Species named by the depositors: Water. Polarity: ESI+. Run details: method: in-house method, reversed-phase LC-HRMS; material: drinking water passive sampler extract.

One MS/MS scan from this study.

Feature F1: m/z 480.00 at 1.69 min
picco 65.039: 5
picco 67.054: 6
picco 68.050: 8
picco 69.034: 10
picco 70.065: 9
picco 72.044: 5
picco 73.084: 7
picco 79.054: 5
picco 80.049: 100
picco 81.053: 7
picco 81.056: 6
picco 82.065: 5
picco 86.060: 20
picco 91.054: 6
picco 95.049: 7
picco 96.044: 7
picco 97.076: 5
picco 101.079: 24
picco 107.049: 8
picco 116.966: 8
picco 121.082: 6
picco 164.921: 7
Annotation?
Likely inorganic or metal-containing ion. A better scan would help confirm this. Confidence 0.78.
